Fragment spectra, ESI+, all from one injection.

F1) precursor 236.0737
69.034	2	C4H5O+
84.960	5
87.045	3	C4H7O2+
95.087	3	C7H11+
97.066	4	C6H9O+
108.081	12	C7H10N+
109.102	2
132.081	2	C9H10N+
136.076	4	C8H10NO+
155.107	4
157.089	4
160.076	3	C10H10NO+
161.013	11
165.092	2	C10H13O2+
171.105	24	C12H13N+•
172.076	4	C11H10NO+
174.092	6	C11H12NO+
175.149	2
177.165	2
179.024	7
179.107	2
203.095	15	C12H13NO2+•
217.196	4
218.000	2
221.051	39	C11H11NO2S+•
222.054	2
236.074	100	precursor
Result: [M+H]+ of C12H13NO2S; best candidate, uncertain: 5-(dimethylamino)naphthalene-1-sulfinic acid, CN(C)c1cccc2c(S(=O)O)cccc12. Likely class: Naphthalenes. Elutes at 4.8 min.
Structure candidates for C12H13NO2S [M+H]+, most likely first: 5-(dimethylamino)naphthalene-1-sulfinic acid, CN(C)c1cccc2c(S(=O)O)cccc12 0.61 | N,N-dimethyl-6-sulfonyl-5H-naphthalen-2-amine, CN(C)c1ccc2c(c1)C=CC(=S(=O)=O)C2 0.04 | other 0.35

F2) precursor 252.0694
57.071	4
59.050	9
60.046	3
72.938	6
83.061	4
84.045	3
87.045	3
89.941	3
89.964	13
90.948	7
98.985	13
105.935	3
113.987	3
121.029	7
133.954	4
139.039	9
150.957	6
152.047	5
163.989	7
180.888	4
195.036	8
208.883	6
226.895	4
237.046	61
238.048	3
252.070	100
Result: Reads as iron adduct ion (FeC11H18NO2+). Elutes at 4.9 min.

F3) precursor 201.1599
58.066	4	C3H8N+
74.061	59	C3H8NO+
102.056	3	C4H8NO2+
112.076	10	C6H10NO+
123.117	9	C9H15+
138.128	6	C9H16N+
156.139	3	C9H18NO+
168.139	5
201.160	100	precursor
Result: Likely N-(1-hydroxy-2,2,6,6-tetramethylpiperidin-4-yl)formamide, CC1(C)CC(NC=O)CC(C)(C)N1O (C10H20N2O2, [M+H]+). Elutes at 5.0 min.
Structure candidates for C10H20N2O2 [M+H]+, most likely first: N-(1-hydroxy-2,2,6,6-tetramethylpiperidin-4-yl)formamide, CC1(C)CC(NC=O)CC(C)(C)N1O 0.75 | other 0.25

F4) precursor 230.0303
88.022	12	C3H6NS+
146.010	4
188.020	100	C7H10NOS2+
189.023	4
230.031	46	precursor
Result: Ion formula probably C9H12NO2S2+. Elutes at 5.0 min.
Structure candidates for C9H11NO2S2 [M+H]+, most likely first: CC(=O)C(C(C)=O)=C1SCC(=S)N1C (in silico) 0.13 | other 0.87

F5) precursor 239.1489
89.060	100	C4H9O2+
123.117	7	C9H15+
133.086	26	C6H13O3+
166.087	4
Result: [M+H]+ of C10H22O6; best candidate, uncertain: pentaethylene glycol, OCCOCCOCCOCCOCCO. Likely class: Organooxygen compounds. Elutes at 5.0 min.
Structure candidates for C10H22O6 [M+H]+, most likely first: pentaethylene glycol, OCCOCCOCCOCCOCCO 0.50 | other 0.50

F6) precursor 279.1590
57.071	15	C4H9+
69.034	6	C4H5O+
87.045	11	C4H7O2+
111.045	4
149.024	100	C8H5O3+
150.027	5
179.001	5
191.882	4
205.017	15
206.888	8
208.884	8
224.899	7
226.894	5
233.011	4
233.070	4
251.886	4
Result: Ion C16H23O4+, likely [M+H]+ of C16H22O4; structure open. Likely class: Benzene and substituted derivatives. This scan alone may not settle the call. Elutes at 5.2 min.
Structure candidates for C16H22O4 [M+H]+, most likely first: Dibutyl phthalate, CCCCOC(=O)c1ccccc1C(=O)OCCCC 0.30 | Diisobutyl phthalate, CC(C)COC(=O)c1ccccc1C(=O)OCC(C)C 0.09 | other 0.61

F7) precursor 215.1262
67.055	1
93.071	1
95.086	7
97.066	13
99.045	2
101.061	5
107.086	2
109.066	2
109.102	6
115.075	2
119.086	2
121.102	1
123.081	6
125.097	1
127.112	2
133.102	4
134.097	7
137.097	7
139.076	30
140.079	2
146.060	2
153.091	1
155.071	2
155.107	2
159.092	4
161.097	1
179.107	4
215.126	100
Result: Small ions: 155.071 C8H11O3+, 134.097 C9H12N+. Elutes at 7.0 min.

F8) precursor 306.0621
59.050	1	C3H7O+
71.050	2	C4H7O+
93.070	1	C7H9+
95.086	1	C7H11+
97.065	3	C6H9O+
99.045	2	C5H7O2+
101.060	3	C5H9O2+
109.102	1
111.081	2	C7H11O+
113.060	1	C6H9O2+
115.076	5	C6H11O2+
123.081	1	C8H11O+
130.160	1
137.096	1	C9H13O+
164.053	6	C9H10NS+
179.107	1
184.080	2
193.123	1
222.041	5	C11H12NS2+
264.052	9	C13H14NOS2+
265.055	1
290.146	2
291.149	1
306.062	100	precursor
Result: Ion formula probably C15H16NO2S2+. Elutes at 7.0 min.
Structure candidates for C15H15NO2S2 [M+H]+, most likely first: CC(=O)C(C(C)=O)=C1SC=C(N(C)c2ccccc2)S1 (in silico) 0.17 | other 0.83

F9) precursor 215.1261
59.050	1	C3H7O+
71.050	1	C4H7O+
88.076	2
95.086	8	C7H11+
97.065	17	C6H9O+
99.045	2	C5H7O2+
101.060	9	C5H9O2+
109.065	4	C7H9O+
109.102	9	C8H13+
111.081	3	C7H11O+
112.076	2
119.086	2	C9H11+
121.102	2	C9H13+
123.081	17	C8H11O+
123.117	2	C9H15+
127.112	1	C8H15O+
133.102	2
137.097	8	C9H13O+
139.076	10
139.112	2	C9H15O+
142.160	10
151.112	1
155.107	2	C9H15O2+
169.087	1
169.973	2
179.107	4
197.118	1
215.126	100	precursor
Result: Ion formula probably C9H20NaO4+. This ion alone may not settle the call. Elutes at 7.3 min.

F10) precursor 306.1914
59.050	29	C3H7O+
67.055	10	C5H7+
71.050	21	C4H7O+
93.071	22	C7H9+
95.050	14	C6H7O+
95.086	27	C7H11+
97.066	100	C6H9O+
99.045	74	C5H7O2+
101.060	78	C5H9O2+
107.086	15	C8H11+
109.102	16	C8H13+
111.081	82	C7H11O+
113.060	31	C6H9O2+
115.076	51	C6H11O2+
117.055	23	C5H9O3+
123.081	42	C8H11O+
123.117	11	C9H15+
125.096	10	C8H13O+
135.081	11	C9H11O+
137.097	14	C9H13O+
148.076	22
151.112	11	C10H15O+
153.092	16	C9H13O2+
155.107	11	C9H15O2+
165.089	38
165.103	58
179.107	12	C11H15O2+
193.123	12	C12H17O2+
Result: Ion formula probably C14H28NO6+. Elutes at 7.7 min.

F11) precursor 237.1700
69.071	8	C5H9+
73.066	3
87.081	20	C5H11O+
88.022	7
89.060	100	C4H9O2+
113.060	5	C6H9O2+
123.081	5	C8H11O+
131.107	9	C7H15O2+
133.087	16	C6H13O3+
137.097	11	C9H13O+
148.076	4
149.080	5
151.966	4
179.070	4
179.107	16
192.103	4
201.049	9
Result: [M+H]+ of C11H24O5; best candidate, uncertain: 2-[2-[2-(2-propoxyethoxy)ethoxy]ethoxy]ethanol, CCCOCCOCCOCCOCCO. Likely class: Organooxygen compounds. Elutes at 7.9 min.
Structure candidates for C11H24O5 [M+H]+, most likely first: 2-[2-[2-(2-propoxyethoxy)ethoxy]ethoxy]ethanol, CCCOCCOCCOCCOCCO 0.66 | other 0.34

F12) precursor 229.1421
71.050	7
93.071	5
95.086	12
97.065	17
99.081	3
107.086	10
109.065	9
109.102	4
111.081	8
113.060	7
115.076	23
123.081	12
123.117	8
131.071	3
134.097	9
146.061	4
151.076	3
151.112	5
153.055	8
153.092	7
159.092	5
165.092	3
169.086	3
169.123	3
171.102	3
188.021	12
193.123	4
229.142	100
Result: Possibly a dimer of the ion at 115.076. Precursor loses C2H4O2 to 169.123. Small ions: 134.097 C9H12N+, 123.117 C9H15+, 123.081 C8H11O+, 109.102 C8H13+, 109.065 C7H9O+, 99.081 C6H11O+. Elutes at 7.9 min.

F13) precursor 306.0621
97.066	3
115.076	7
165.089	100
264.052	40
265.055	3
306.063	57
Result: Precursor loses C2H2O to 264.052. Tentative formulas, best first: C9H17NNaO7S+, score 0.13. Elutes at 7.9 min.

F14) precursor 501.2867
162.092	44	C10H12NO+
175.123	4
281.166	15	C18H21N2O+
295.145	23	C18H19N2O2+
380.198	100	C22H26N3O3+
381.201	12
414.219	12	C26H28N3O2+
Result: Ion C30H37N4O3+, likely [M+H]+ of C30H36N4O3; structure open. Elutes at 8.0 min.

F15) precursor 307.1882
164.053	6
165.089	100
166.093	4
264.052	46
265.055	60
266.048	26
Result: The ion is C16H28NaO4+. Elutes at 8.1 min.

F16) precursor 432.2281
134.097	5	C9H12N+
178.050	3
267.149	3
281.166	50	C18H21N2O+
282.169	5
311.140	100	C18H19N2O3+
312.143	9
414.219	13	C26H28N3O2+
Result: Ion formula probably C26H30N3O3+. Elutes at 8.1 min.

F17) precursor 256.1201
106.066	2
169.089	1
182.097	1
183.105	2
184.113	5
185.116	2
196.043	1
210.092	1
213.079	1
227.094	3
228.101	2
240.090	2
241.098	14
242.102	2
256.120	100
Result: Reads as calcium adduct ion (CaC9H23NO3Na+). Elutes at 8.2 min.

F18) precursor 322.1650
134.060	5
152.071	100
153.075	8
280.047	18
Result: Tentative formulas, best first: C17H24NO5+, score 0.47. Elutes at 8.3 min.

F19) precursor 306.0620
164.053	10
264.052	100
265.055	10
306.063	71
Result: Precursor loses C2H2O to 264.052. Tentative formulas, best first: C14H12NO7+, score 0.62; C15H16NO2S2+, score 0.10. Elutes at 8.8 min.

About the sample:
Source given for the study: environmental samples
Method: hydroxyl derivatization
Data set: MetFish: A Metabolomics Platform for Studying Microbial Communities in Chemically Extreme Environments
